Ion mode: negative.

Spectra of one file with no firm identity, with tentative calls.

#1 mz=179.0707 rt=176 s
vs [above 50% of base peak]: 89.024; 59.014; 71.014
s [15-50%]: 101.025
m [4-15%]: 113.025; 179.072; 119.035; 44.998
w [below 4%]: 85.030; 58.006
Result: Best ion formula, uncertain: C10H11O3-.
Annotated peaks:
- 44.998 CHO2-
- 59.014 C2H3O2-
- 71.014 C3H3O2-
- 89.024 C3H5O3- loss of C7H6
- 101.025 C4H5O3- loss of C6H6
- 113.025 C5H5O3- loss of C5H6
- 179.072 C10H11O3- (precursor)

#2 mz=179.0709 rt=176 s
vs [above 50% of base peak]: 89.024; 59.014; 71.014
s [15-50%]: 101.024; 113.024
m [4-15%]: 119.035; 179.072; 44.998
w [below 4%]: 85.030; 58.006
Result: Best ion formula, uncertain: C10H11O3-.
Annotated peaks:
- 44.998 CHO2-
- 59.014 C2H3O2-
- 71.014 C3H3O2-
- 89.024 C3H5O3- loss of C7H6
- 101.024 C4H5O3- loss of C6H6
- 113.024 C5H5O3- loss of C5H6
- 179.072 C10H11O3- (precursor)

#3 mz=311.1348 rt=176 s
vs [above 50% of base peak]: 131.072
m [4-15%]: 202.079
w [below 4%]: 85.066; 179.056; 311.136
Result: Best ion formula, uncertain: C12H23O9-.
Annotated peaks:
- 131.072 C6H11O3-
- 311.136 C12H23O9- (precursor)

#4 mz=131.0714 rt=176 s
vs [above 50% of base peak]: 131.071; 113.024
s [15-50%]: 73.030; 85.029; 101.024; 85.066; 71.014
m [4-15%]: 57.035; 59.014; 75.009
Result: Ion formula C6H11O3-; adduct and structure open.
Annotated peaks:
- 57.035 C3H5O- loss of C3H6O2
- 59.014 C2H3O2- loss of C4H8O
- 71.014 C3H3O2- loss of C3H8O
- 73.030 C3H5O2- loss of C3H6O
- 75.009 C2H3O3- loss of C4H8
- 85.029 C4H5O2- loss of C2H6O
- 85.066 C5H9O- loss of CH2O2
- 101.024 C4H5O3- loss of C2H6
- 131.071 C6H11O3- (precursor)

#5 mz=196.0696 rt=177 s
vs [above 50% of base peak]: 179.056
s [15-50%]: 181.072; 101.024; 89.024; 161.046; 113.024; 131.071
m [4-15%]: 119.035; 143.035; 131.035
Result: Ion formula C10H11O4-; adduct and structure open. The selected precursor is its M+1 isotope peak.

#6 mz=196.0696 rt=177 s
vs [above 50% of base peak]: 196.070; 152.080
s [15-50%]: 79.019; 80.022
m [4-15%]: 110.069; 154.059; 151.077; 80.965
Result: Ion formula C10H11O4-; adduct and structure open. The selected precursor is its M+1 isotope peak.

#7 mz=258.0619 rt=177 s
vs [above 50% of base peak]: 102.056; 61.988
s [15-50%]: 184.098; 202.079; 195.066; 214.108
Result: Best ion formula, uncertain: C10H12NO7-.
Annotated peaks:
- 102.056 C4H8NO2-

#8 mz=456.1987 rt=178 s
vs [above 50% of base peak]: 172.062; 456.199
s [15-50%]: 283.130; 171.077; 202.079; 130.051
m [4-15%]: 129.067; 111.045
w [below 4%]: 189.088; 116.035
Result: Candidate ion formulas, none certain: C20H30N3O9- 0.77. The first would be C20H31N3O9 as [M-H]-. Under C20H30N3O9-: fragments: 283.130 C13H19N2O5-, 172.062 C7H10NO4-, 171.077 C7H11N2O3-, 130.051 C5H8NO3-, 129.067 C5H9N2O2-, 111.045 C6H7O2-.

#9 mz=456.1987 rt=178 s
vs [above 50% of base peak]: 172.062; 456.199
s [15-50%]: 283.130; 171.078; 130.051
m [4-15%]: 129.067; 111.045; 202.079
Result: Candidate ion formulas, none certain: C20H30N3O9- 0.76. The first would be C20H31N3O9 as [M-H]-. Under C20H30N3O9-: assigned ions: 283.130 C13H19N2O5-, 172.062 C7H10NO4-, 171.078 C7H11N2O3-, 130.051 C5H8NO3-, 129.067 C5H9N2O2-, 111.045 C6H7O2-.

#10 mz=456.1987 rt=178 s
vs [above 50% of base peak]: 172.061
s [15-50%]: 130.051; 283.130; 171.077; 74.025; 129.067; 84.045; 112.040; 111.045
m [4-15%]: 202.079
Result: Candidate ion formulas, none certain: C20H30N3O9- 0.75. The first would be C20H31N3O9 as [M-H]-. Under C20H30N3O9-: fragment formulas: 283.130 C13H19N2O5-, 172.061 C7H10NO4-, 171.077 C7H11N2O3-, 130.051 C5H8NO3-, 129.067 C5H9N2O2-, 112.040 C5H6NO2-, 111.045 C6H7O2-, 84.045 C4H6NO-, 74.025 C2H4NO2-.

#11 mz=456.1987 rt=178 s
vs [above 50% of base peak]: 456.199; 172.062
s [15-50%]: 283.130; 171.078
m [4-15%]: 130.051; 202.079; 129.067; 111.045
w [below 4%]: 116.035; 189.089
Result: Candidate ion formulas, none certain: C20H30N3O9- 0.75. The first would be C20H31N3O9 as [M-H]-. Under C20H30N3O9-: main product ions: 283.130 C13H19N2O5-, 172.062 C7H10NO4-, 171.078 C7H11N2O3-, 130.051 C5H8NO3-, 129.067 C5H9N2O2-, 111.045 C6H7O2-.

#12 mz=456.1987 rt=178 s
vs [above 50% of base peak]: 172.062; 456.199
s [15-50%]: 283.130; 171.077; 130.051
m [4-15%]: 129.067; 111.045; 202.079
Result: Candidate ion formulas, none certain: C20H30N3O9- 0.74. The first would be C20H31N3O9 as [M-H]-. Under C20H30N3O9-: fragment formulas: 283.130 C13H19N2O5-, 172.062 C7H10NO4-, 171.077 C7H11N2O3-, 130.051 C5H8NO3-, 129.067 C5H9N2O2-, 111.045 C6H7O2-.

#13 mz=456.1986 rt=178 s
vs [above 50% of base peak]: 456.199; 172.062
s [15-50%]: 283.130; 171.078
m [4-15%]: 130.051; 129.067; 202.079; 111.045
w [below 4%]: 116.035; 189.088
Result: Candidate ion formulas, none certain: C20H30N3O9- 0.77. The first would be C20H31N3O9 as [M-H]-. Under C20H30N3O9-: assigned ions: 283.130 C13H19N2O5-, 172.062 C7H10NO4-, 171.078 C7H11N2O3-, 130.051 C5H8NO3-, 129.067 C5H9N2O2-, 111.045 C6H7O2-.

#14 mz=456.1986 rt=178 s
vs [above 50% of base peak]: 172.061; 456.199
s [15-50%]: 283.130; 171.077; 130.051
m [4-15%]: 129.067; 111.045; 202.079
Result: Candidate ion formulas, none certain: C20H30N3O9- 0.76. The first would be C20H31N3O9 as [M-H]-. Under C20H30N3O9-: peaks explained: 283.130 C13H19N2O5-, 172.061 C7H10NO4-, 171.077 C7H11N2O3-, 130.051 C5H8NO3-, 129.067 C5H9N2O2-, 111.045 C6H7O2-.

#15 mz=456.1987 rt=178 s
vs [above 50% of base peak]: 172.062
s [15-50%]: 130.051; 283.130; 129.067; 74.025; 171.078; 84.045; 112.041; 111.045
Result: Candidate ion formulas, none certain: C20H30N3O9- 0.80. The first would be C20H31N3O9 as [M-H]-. Under C20H30N3O9-: fragment formulas: 283.130 C13H19N2O5-, 172.062 C7H10NO4-, 171.078 C7H11N2O3-, 130.051 C5H8NO3-, 129.067 C5H9N2O2-, 112.041 C5H6NO2-, 111.045 C6H7O2-, 84.045 C4H6NO-, 74.025 C2H4NO2-.

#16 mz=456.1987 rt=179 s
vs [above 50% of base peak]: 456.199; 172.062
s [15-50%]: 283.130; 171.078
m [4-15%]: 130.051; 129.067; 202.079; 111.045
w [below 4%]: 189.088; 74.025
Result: Candidate ion formulas, none certain: C20H30N3O9- 0.77. The first would be C20H31N3O9 as [M-H]-. Under C20H30N3O9-: fragment formulas: 283.130 C13H19N2O5-, 172.062 C7H10NO4-, 171.078 C7H11N2O3-, 130.051 C5H8NO3-, 129.067 C5H9N2O2-, 111.045 C6H7O2-.

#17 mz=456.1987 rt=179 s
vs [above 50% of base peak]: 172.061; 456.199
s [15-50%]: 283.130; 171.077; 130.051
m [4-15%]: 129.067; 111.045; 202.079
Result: Candidate ion formulas, none certain: C20H30N3O9- 0.76. The first would be C20H31N3O9 as [M-H]-. Under C20H30N3O9-: main product ions: 283.130 C13H19N2O5-, 172.061 C7H10NO4-, 171.077 C7H11N2O3-, 130.051 C5H8NO3-, 129.067 C5H9N2O2-, 111.045 C6H7O2-.

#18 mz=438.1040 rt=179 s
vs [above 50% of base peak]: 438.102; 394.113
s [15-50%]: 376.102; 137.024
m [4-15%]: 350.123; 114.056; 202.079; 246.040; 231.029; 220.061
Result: By mass alone: 137.024 C7H5O3-, 114.056 C5H8NO2-. Commonly read as 137.024 (hydroxybenzoate), though other structures fit.

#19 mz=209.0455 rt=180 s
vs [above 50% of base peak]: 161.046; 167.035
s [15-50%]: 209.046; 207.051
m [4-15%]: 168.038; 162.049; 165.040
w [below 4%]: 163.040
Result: Ion formula C10H9O5-; adduct and structure open.

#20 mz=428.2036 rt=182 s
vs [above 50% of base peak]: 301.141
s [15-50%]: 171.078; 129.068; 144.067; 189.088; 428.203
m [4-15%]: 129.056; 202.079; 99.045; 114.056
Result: Candidate ion formulas, none certain: C19H30N3O8- 0.60. The first would be C19H31N3O8 as [M-H]-. Under C19H30N3O8-: fragment formulas: 301.141 C13H21N2O6-, 189.088 C7H13N2O4-, 171.078 C7H11N2O3-, 144.067 C6H10NO3-, 129.068 C5H9N2O2-, 129.056 C6H9O3-, 114.056 C5H8NO2-, 99.045 C5H7O2-.

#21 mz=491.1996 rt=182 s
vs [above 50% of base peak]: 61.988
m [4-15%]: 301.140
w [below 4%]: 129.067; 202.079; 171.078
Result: Candidate ion formulas, none certain: C19H31N4O11- 0.58.

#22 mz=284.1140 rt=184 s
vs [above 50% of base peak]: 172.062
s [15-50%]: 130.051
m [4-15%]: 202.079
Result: Best ion formula, uncertain: C13H18NO6-.
Annotated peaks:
- 130.051 C5H8NO3-
- 172.062 C7H10NO4-

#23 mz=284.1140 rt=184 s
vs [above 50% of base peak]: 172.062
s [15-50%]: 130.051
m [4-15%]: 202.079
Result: Best ion formula, uncertain: C13H18NO6-.
Annotated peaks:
- 130.051 C5H8NO3-
- 172.062 C7H10NO4-

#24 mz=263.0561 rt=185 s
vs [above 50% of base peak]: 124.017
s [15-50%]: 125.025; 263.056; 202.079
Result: Likely formula C13H12O6 ([M-H]-, ion C13H11O6-).
Annotated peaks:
- 124.017 C6H4O3-•
- 125.025 C6H5O3-
- 263.056 C13H11O6- (precursor)

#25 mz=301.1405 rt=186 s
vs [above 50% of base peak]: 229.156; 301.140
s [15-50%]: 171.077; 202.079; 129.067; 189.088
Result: Likely formula C13H22N2O6 ([M-H]-, ion C13H21N2O6-). Likely class: Carboxylic acids and derivatives.
Annotated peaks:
- 129.067 C5H9N2O2-
- 171.077 C7H11N2O3-
- 189.088 C7H13N2O4-
- 229.156 C11H21N2O3- loss of C2O3
- 301.140 C13H21N2O6- (precursor)
Candidates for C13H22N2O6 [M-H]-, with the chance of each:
- 48% CC(=O)NC(CCCN(O)C(=O)C=C(C)CCO)C(=O)O
- 52% something else

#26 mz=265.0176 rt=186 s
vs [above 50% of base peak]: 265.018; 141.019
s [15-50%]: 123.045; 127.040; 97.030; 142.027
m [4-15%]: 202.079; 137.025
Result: Likely formula C12H10O5S ([M-H]-, ion C12H9O5S-). A better scan would help confirm this.
Annotated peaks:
- 97.030 C5H5O2-
- 137.025 C7H5O3-
- 141.019 C6H5O4-
- 142.027 C6H6O4-•
- 265.018 C12H9O5S- (precursor)
Candidates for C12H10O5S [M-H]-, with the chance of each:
- 9% 5-(benzenesulfonyl)benzene-1,2,3-triol, O=S(=O)(c1ccccc1)c1cc(O)c(O)c(O)c1
- 6% 2-(benzenesulfonyl)benzene-1,3,5-triol, O=S(=O)(c1ccccc1)c1c(O)cc(O)cc1O
- 5% (3,5-dihydroxyphenyl) benzenesulfonate, O=S(=O)(Oc1cc(O)cc(O)c1)c1ccccc1
- 4% 4-(benzenesulfonyl)benzene-1,2,3-triol, O=S(=O)(c1ccccc1)c1ccc(O)c(O)c1O
- 76% something else

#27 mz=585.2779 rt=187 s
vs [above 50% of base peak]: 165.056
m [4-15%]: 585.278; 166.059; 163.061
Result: Likely formula C26H42N4O11 ([M-H]-, ion C26H41N4O11-). A better scan would help confirm this.
Annotated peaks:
- 163.061 C6H11O5-
- 165.056 C9H9O3-
- 585.278 C26H41N4O11- (precursor)
Candidates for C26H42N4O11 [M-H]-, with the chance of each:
- 13% CC(=O)NC(CCCN(O)C(=O)C=C(C)CCOC(=O)C(CCCN(O)C(=O)C=C(C)CCO)NC(C)=O)C(=O)O (in silico)
- 87% something else

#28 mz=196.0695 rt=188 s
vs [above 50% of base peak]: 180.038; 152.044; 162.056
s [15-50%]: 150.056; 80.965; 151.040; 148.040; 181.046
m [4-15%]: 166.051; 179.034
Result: Ion formula C10H11O4-; adduct and structure open. The selected precursor is its M+1 isotope peak.

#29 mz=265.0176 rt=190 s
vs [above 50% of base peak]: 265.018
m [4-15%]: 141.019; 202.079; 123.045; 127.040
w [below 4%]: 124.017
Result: Best ion formula, uncertain: C12H9O5S-. A better scan would help confirm this.

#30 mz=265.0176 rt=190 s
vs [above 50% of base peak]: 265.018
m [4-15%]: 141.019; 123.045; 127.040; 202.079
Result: Best ion formula, uncertain: C12H9O5S-. A better scan would help confirm this.

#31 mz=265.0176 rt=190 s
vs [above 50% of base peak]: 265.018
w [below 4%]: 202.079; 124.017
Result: Likely formula C12H10O5S ([M-H]-, ion C12H9O5S-).

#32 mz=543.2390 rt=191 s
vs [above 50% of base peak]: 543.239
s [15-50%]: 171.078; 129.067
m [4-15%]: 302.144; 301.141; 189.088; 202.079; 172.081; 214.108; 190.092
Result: By mass alone: 171.078 C7H11N2O3-, 129.067 C5H9N2O2-.

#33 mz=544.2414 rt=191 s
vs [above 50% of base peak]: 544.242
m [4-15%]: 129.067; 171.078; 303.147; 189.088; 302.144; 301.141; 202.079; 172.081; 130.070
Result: Candidate ion formulas, none certain: C26H34N5O8- 0.17. By mass alone: 171.078 C7H11N2O3-, 129.067 C5H9N2O2-.

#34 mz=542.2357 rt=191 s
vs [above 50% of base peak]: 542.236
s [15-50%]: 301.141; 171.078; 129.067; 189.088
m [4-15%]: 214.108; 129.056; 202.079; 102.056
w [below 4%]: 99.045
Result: Best ion formula, uncertain: C24H36N3O11-.
Annotated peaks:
- 99.045 C5H7O2-
- 102.056 C4H8NO2-
- 129.056 C6H9O3-
- 129.067 C5H9N2O2-
- 171.078 C7H11N2O3-
- 189.088 C7H13N2O4-
- 214.108 C10H16NO4-
- 301.141 C13H21N2O6-
- 542.236 C24H36N3O11- (precursor)
